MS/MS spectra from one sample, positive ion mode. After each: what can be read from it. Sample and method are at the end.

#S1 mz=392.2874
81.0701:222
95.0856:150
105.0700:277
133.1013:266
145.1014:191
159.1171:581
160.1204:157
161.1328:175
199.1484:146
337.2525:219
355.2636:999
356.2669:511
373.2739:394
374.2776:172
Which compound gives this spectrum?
Ion C24H39O4+, likely [M+H]+ of C24H38O4; structure open. Likely class: Steroids and steroid derivatives. The selected precursor is its M+1 isotope peak. Estimated probability 0.76. RT 283 s.

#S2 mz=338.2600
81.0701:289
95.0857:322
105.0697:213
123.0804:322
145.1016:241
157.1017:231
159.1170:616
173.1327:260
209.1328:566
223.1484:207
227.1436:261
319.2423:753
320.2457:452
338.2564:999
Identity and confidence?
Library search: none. No formula scored well. Low-mass fragments fit 173.1327 C13H17+, 159.1170 C12H15+, 157.1017 C12H13+, 145.1016 C11H13+, 123.0804 C8H11O+, 105.0697 C8H9+, 95.0857 C7H11+, 81.0701 C6H9+. RT 285 s.

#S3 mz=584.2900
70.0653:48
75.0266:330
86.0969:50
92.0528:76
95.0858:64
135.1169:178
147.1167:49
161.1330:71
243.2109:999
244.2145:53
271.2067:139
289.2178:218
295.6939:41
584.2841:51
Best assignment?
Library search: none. No formula scored well. Low-mass fragments fit 161.1330 C12H17+, 135.1169 C10H15+, 95.0858 C7H11+, 86.0969 C5H12N+. RT 288 s.

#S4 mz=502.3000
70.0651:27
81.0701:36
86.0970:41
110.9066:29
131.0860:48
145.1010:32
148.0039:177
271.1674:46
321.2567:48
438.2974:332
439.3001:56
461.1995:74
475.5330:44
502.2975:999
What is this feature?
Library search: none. No formula scored well. Low-mass fragments fit 145.1010 C11H13+, 131.0860 C10H11+, 86.0970 C5H12N+, 81.0701 C6H9+, 70.0651 C4H8N+. RT 289 s.

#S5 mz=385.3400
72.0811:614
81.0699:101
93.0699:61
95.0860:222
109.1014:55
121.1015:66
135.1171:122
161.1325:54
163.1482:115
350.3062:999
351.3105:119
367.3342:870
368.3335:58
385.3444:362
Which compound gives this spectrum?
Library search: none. No formula scored well. Low-mass fragments fit 163.1482 C12H19+, 161.1325 C12H17+, 135.1171 C10H15+, 121.1015 C9H13+, 109.1014 C8H13+, 95.0860 C7H11+, 93.0699 C7H9+, 81.0699 C6H9+, 72.0811 C4H10N+. RT 289 s.

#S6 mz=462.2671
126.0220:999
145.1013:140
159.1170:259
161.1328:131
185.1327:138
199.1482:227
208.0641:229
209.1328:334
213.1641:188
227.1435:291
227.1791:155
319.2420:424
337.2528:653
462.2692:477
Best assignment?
Ion formula probably C26H40NO4S+. Estimated probability 0.64. RT 290 s.
Assigned peaks: 462.2692 C26H40NO4S+ precursor | 337.2528 C24H33O+ (C2H7NO3S lost) | 319.2420 C24H31+ (C2H9NO4S lost) | 227.1791 C17H23+ | 227.1435 C16H19O+ | 213.1641 C16H21+ | 209.1328 C16H17+ | 208.0641 C7H14NO4S+ | 199.1482 C15H19+ | 185.1327 C14H17+ | 161.1328 C12H17+ | 159.1170 C12H15+ | 145.1013 C11H13+ | 126.0220 C2H8NO3S+

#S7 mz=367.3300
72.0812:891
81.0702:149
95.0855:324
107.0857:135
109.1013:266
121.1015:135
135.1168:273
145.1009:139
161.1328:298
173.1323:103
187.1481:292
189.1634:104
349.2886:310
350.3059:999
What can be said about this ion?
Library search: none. No formula scored well. Low-mass fragments fit 161.1328 C12H17+, 145.1009 C11H13+, 135.1168 C10H15+, 121.1015 C9H13+, 109.1013 C8H13+, 107.0857 C8H11+, 95.0855 C7H11+, 81.0702 C6H9+, 72.0812 C4H10N+. RT 290 s.

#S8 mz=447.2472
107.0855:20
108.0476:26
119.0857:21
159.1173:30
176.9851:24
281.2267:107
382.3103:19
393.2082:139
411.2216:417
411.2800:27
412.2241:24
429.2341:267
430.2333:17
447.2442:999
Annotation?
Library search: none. No formula scored well. Low-mass fragments fit 159.1173 C12H15+, 119.0857 C9H11+. RT 291 s.

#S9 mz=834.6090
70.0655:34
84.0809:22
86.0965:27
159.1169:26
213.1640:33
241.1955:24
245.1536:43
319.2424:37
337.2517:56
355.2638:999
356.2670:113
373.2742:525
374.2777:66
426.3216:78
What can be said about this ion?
Tentatively Muricholic acid, CC(CCC(=O)O)C1CCC2C3C(O)C(O)C4CC(O)CCC4(C)C3CCC12C (C24H40O5, [2M+NH4]+). Another ion of the same compound would help confirm this. Estimated probability 0.68. RT 292 s.
Assigned peaks: 426.3216 C24H44NO5+ | 373.2742 C24H37O3+ | 355.2638 C24H35O2+ | 337.2517 C24H33O+ | 245.1536 C16H21O2+

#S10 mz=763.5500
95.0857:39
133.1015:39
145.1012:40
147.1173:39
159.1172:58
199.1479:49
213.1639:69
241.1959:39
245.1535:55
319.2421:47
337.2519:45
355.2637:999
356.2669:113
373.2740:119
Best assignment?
Ion formula probably C48H75O7+. Another ion of the same compound would help confirm this. Estimated probability 0.61. RT 295 s.
Assigned peaks: 373.2740 C24H37O3+ | 355.2637 C24H35O2+ | 337.2519 C24H33O+ | 319.2421 C24H31+ | 245.1535 C16H21O2+ | 213.1639 C16H21+ | 199.1479 C15H19+ | 159.1172 C12H15+ | 145.1012 C11H13+

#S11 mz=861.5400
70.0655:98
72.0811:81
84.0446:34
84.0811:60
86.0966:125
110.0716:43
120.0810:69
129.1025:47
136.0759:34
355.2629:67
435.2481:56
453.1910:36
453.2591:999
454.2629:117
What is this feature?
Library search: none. No formula scored well. Low-mass fragments fit 120.0810 C8H10N+, 86.0966 C5H12N+, 84.0811 C5H10N+, 72.0811 C4H10N+, 70.0655 C4H8N+. RT 296 s.

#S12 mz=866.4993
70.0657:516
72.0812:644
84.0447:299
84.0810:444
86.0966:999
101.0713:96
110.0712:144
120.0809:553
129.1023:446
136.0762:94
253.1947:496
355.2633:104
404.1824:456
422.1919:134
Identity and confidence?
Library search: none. No formula scored well. Low-mass fragments fit 136.0762 C8H10NO+, 120.0809 C8H10N+, 110.0712 C5H8N3+, 101.0713 C4H9N2O+, 86.0966 C5H12N+, 84.0810 C5H10N+, 84.0447 C4H6NO+, 72.0812 C4H10N+, 70.0657 C4H8N+. Commonly read as 120.0809 (phenylalanine immonium), 86.0966 (leucine or isoleucine immonium), 84.0810 (lysine or pipecolate immonium), though other structures fit. RT 296 s.

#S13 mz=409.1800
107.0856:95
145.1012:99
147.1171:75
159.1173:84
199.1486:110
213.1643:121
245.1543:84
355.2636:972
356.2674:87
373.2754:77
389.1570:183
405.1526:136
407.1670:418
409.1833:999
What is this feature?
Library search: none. No formula scored well. Low-mass fragments fit 159.1173 C12H15+, 147.1171 C11H15+, 145.1012 C11H13+, 107.0856 C8H11+. RT 298 s.

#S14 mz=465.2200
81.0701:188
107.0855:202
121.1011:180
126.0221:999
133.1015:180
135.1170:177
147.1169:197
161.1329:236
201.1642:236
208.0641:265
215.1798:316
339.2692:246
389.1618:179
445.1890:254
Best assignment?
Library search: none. No formula scored well. Low-mass fragments fit 161.1329 C12H17+, 147.1169 C11H15+, 135.1170 C10H15+, 133.1015 C10H13+, 121.1011 C9H13+, 107.0855 C8H11+, 81.0701 C6H9+. RT 299 s.

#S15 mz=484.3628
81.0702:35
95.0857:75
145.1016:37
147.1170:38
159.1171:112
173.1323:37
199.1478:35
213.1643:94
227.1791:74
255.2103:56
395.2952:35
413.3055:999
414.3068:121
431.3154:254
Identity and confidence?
[M+NH4]+ of C27H46O6; probably CC(CCCC(CO)C(=O)O)C1CCC2C3C(O)CC4CC(O)CCC4(C)C3CC(O)C12C or a near isomer. Estimated probability 0.87. RT 300 s.
Structure candidates for C27H46O6 [M+NH4]+, most likely first: CC(CCC(O)C(C)C(=O)O)C1CCC2C3C(O)CC4CC(O)CCC4(C)C3CC(O)C12C (9%) | CC(CCCC(CO)C(=O)O)C1CCC2C3C(O)CC4CC(O)CCC4(C)C3CC(O)C12C (8%) | CC(CCCC(C)C1CCC2C3C(O)CC4CC(O)CC(O)C4(C)C3CC(O)C12C)C(=O)O (3%) | other (80%)
Assigned peaks: 431.3154 C27H43O4+ (2 H2O + NH3 lost) | 413.3055 C27H41O3+ (H9NO3 lost) | 255.2103 C19H27+ | 227.1791 C17H23+ | 213.1643 C16H21+ | 159.1171 C12H15+ | 95.0857 C7H11+

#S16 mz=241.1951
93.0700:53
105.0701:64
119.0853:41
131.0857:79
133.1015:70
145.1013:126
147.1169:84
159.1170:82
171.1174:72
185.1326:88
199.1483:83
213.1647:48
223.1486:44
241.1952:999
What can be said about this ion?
Ion C18H25+, likely [M+H-2H2O]+ of C18H28O2; structure open. Estimated probability 0.81. RT 300 s.
Structure candidates, most likely first: 19 norandrosterone, CC12CCC3C4CCC(O)CC4CCC3C1CCC2=O as [M+H-2H2O]+ (26%) | CC1=C2CCC3C4=C(CCC3C2CC1)CC(O)CC4 as [M+H-H2O]+ (8%) | CC12CCC3C4=C(CCCC4)CCC3C1CCC2=O as [M+H-H2O]+ (3%) | other (63%)
Assigned peaks: 241.1952 C18H25+ precursor | 213.1647 C16H21+ (C2H4 lost) | 199.1483 C15H19+ (C3H6 lost) | 185.1326 C14H17+ (C4H8 lost) | 171.1174 C13H15+ (C5H10 lost) | 159.1170 C12H15+ (C6H10 lost) | 147.1169 C11H15+ (C7H10 lost) | 145.1013 C11H13+ (C7H12 lost) | 133.1015 C10H13+ (C8H12 lost) | 131.0857 C10H11+ (C8H14 lost) | 119.0853 C9H11+ (C9H14 lost) | 105.0701 C8H9+ (C10H16 lost) | 93.0700 C7H9+ (C11H16 lost)

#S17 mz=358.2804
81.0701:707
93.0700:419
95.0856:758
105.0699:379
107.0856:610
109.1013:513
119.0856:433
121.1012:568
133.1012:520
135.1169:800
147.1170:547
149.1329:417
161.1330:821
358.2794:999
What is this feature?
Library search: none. No formula scored well. Low-mass fragments fit 149.1329 C11H17+, 147.1170 C11H15+, 135.1169 C10H15+, 133.1012 C10H13+, 121.1012 C9H13+, 119.0856 C9H11+, 109.1013 C8H13+, 107.0856 C8H11+, 105.0699 C8H9+, 95.0856 C7H11+, 93.0700 C7H9+, 81.0701 C6H9+. RT 300 s.

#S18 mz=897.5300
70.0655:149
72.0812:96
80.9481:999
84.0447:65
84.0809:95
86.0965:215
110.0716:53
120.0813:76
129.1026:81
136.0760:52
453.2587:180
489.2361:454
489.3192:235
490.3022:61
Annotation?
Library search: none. No formula scored well. Low-mass fragments fit 136.0760 C8H10NO+, 120.0813 C8H10N+, 110.0716 C5H8N3+, 86.0965 C5H12N+, 84.0809 C5H10N+, 84.0447 C4H6NO+, 72.0812 C4H10N+, 70.0655 C4H8N+. Commonly read as 86.0965 (leucine or isoleucine immonium), though other structures fit. RT 301 s.

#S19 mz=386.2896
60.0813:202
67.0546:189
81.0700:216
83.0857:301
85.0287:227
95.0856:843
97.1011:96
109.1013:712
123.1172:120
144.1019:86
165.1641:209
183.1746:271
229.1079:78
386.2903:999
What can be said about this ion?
Composition C21H40NO5+; not identified further. Estimated probability 1.00. RT 301 s.
Assigned peaks: 386.2903 C21H40NO5+ precursor | 229.1079 C11H17O5+ (C10H23N lost) | 183.1746 C12H23O+ | 165.1641 C12H21+ | 144.1019 C7H14NO2+ | 123.1172 C9H15+ | 109.1013 C8H13+ | 97.1011 C7H13+ | 95.0856 C7H11+ | 85.0287 C4H5O2+ | 83.0857 C6H11+ | 81.0700 C6H9+ | 67.0546 C5H7+ | 60.0813 C3H10N+

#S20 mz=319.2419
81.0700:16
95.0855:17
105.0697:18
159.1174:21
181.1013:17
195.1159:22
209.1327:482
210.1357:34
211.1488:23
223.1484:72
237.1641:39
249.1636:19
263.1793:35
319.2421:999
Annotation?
Ion formula probably C24H31+. This scan alone may not settle the call. Estimated probability 0.74. RT 303 s.
Assigned peaks: 319.2421 C24H31+ precursor | 263.1793 C20H23+ (C4H8 lost) | 237.1641 C18H21+ (C6H10 lost) | 223.1484 C17H19+ (C7H12 lost) | 211.1488 C16H19+ (C8H12 lost) | 209.1327 C16H17+ (C8H14 lost) | 159.1174 C12H15+ (C12H16 lost)

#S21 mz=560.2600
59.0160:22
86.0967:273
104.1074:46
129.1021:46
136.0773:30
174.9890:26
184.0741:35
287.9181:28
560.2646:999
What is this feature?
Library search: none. No formula scored well. Low-mass fragments fit 104.1074 C5H14NO+, 86.0967 C5H12N+. Commonly read as 104.1074 (choline), though other structures fit. RT 305 s.

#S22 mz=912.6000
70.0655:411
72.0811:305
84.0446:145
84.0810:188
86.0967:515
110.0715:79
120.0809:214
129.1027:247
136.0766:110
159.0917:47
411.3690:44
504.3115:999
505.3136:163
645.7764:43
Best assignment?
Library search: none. No formula scored well. Low-mass fragments fit 120.0809 C8H10N+, 110.0715 C5H8N3+, 86.0967 C5H12N+, 84.0810 C5H10N+, 84.0446 C4H6NO+, 72.0811 C4H10N+, 70.0655 C4H8N+. Commonly read as 120.0809 (phenylalanine immonium), 86.0967 (leucine or isoleucine immonium), 84.0810 (lysine or pipecolate immonium), though other structures fit. RT 305 s.

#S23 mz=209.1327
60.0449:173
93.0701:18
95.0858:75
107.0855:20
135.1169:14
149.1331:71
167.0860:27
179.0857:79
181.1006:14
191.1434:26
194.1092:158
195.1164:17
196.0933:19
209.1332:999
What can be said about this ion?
Ion formula probably C16H17+. This scan alone may not settle the call. Estimated probability 0.83. RT 305 s.
Assigned peaks: 209.1332 C16H17+ precursor | 195.1164 C15H15+ (CH2 lost) | 194.1092 C15H14+• | 181.1006 C14H13+ (C2H4 lost) | 179.0857 C14H11+ (C2H6 lost) | 167.0860 C13H11+ (C3H6 lost) | 107.0855 C8H11+ (C8H6 lost) | 95.0858 C7H11+ (C9H6 lost) | 93.0701 C7H9+ (C9H8 lost)

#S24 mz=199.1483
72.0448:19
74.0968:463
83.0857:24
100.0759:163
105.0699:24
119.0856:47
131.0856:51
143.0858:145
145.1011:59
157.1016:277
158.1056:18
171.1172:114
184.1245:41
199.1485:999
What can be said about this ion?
Composition C15H19+; not identified further. Estimated probability 1.00. RT 306 s.
Assigned peaks: 199.1485 C15H19+ precursor | 171.1172 C13H15+ (C2H4 lost) | 157.1016 C12H13+ (C3H6 lost) | 145.1011 C11H13+ (C4H6 lost) | 143.0858 C11H11+ (C4H8 lost) | 131.0856 C10H11+ (C5H8 lost) | 119.0856 C9H11+ (C6H8 lost) | 105.0699 C8H9+ (C7H10 lost) | 83.0857 C6H11+ (C9H8 lost)

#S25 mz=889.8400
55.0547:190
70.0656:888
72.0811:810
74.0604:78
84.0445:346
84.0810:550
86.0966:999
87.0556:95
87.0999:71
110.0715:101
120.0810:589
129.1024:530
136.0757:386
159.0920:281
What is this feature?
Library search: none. No formula scored well. Low-mass fragments fit 159.0920 C10H11N2+, 136.0757 C8H10NO+, 120.0810 C8H10N+, 110.0715 C5H8N3+, 87.0556 C3H7N2O+, 86.0966 C5H12N+, 84.0810 C5H10N+, 84.0445 C4H6NO+, 74.0604 C3H8NO+, 72.0811 C4H10N+, 70.0656 C4H8N+, 55.0547 C4H7+. Commonly read as 159.0920 (tryptophan immonium), 136.0757 (tyrosine immonium), 120.0810 (phenylalanine immonium), though other structures fit. RT 307 s.

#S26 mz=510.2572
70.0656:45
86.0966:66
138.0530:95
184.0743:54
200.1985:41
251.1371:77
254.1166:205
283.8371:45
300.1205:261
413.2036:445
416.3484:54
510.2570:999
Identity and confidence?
Ion C26H37N3NaO6+, likely [M+Na]+ of C26H37N3O6; structure open. Estimated probability 0.77. RT 307 s.
Assigned peaks: 510.2570 C26H37N3NaO6+ precursor | 413.2036 C21H30N2NaO5+ (C5H7NO lost) | 251.1371 C11H20N2NaO3+ | 184.0743 C10H11NNaO+ | 138.0530 C5H9NNaO2+ | 86.0966 C5H12N+ | 70.0656 C4H8N+

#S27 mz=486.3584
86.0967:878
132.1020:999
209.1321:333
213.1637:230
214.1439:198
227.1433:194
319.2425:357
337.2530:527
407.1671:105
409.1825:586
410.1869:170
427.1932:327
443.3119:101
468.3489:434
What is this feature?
[M+H-2H2O]+ of C30H51NO6; probably Leucocholic acid, CC(C)CC(NC(=O)CCC(C)C1CCC2C3C(O)CC4CC(O)CCC4(C)C3CC(O)C12C)C(=O)O or a near isomer. Likely class: Steroids and steroid derivatives. Estimated probability 0.84. RT 308 s.
Structure candidates for C30H51NO6 [M+H-2H2O]+, most likely first: Leucocholic acid, CC(C)CC(NC(=O)CCC(C)C1CCC2C3C(O)CC4CC(O)CCC4(C)C3CC(O)C12C)C(=O)O (46%) | Ile-CA, CCC(C)C(NC(=O)CCC(C)C1CCC2C3C(O)CC4CC(O)CCC4(C)C3CC(O)C12C)C(=O)O (21%) | other (33%)
Assigned peaks: 468.3489 C30H46NO3+ (H2O lost) | 337.2530 C24H33O+ (C6H15NO3 lost) | 227.1433 C16H19O+ | 214.1439 C11H20NO3+ | 213.1637 C16H21+ | 209.1321 C16H17+ | 132.1020 C6H14NO2+ | 86.0967 C5H12N+

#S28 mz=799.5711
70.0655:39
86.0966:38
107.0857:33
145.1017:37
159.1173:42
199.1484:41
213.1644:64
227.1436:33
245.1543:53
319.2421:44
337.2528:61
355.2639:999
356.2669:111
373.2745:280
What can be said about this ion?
Ion formula probably C48H79O9+. Another ion of the same compound would help confirm this. Estimated probability 0.87. RT 308 s.
Assigned peaks: 373.2745 C24H37O3+ | 355.2639 C24H35O2+ | 337.2528 C24H33O+ | 319.2421 C24H31+ | 245.1543 C16H21O2+ | 213.1644 C16H21+ | 199.1484 C15H19+ | 159.1173 C12H15+

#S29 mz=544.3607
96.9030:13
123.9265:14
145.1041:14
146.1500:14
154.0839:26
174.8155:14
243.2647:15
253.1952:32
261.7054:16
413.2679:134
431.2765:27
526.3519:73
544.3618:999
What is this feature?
[M+Na]+ of C30H51NO6; probably Ile-CA, CCC(C)C(NC(=O)CCC(C)C1CCC2C3C(O)CC4CC(O)CCC4(C)C3CC(O)C12C)C(=O)O or a near isomer. Estimated probability 0.74. RT 310 s.
Structure candidates for C30H51NO6 [M+Na]+, most likely first: Leucocholic acid, CC(C)CC(NC(=O)CCC(C)C1CCC2C3C(O)CC4CC(O)CCC4(C)C3CC(O)C12C)C(=O)O (22%) | CCC(C)C(NC(=O)CCC(C)C1C(O)CC2C3C(O)CC4CC(O)CCC4(C)C3CCC21C)C(=O)O (in silico) (5%) | Ile-CA, CCC(C)C(NC(=O)CCC(C)C1CCC2C3C(O)CC4CC(O)CCC4(C)C3CC(O)C12C)C(=O)O (4%) | other (69%)
Assigned peaks: 544.3618 C30H51NNaO6+ precursor | 526.3519 C30H49NNaO5+ (H2O lost) | 431.2765 C24H40NaO5+ (C6H11NO lost) | 413.2679 C24H38NaO4+ (C6H13NO2 lost) | 253.1952 C19H25+ | 154.0839 C6H13NNaO2+

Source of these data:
Source: Mus musculus
Mass spectrometer: Q Exactive
Method: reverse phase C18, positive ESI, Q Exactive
Extract: methanol-water (1:1)
Material: jejunum
Title: ABX 3D Mouse Plates 1-16
Tags: 3DMouse
MassIVE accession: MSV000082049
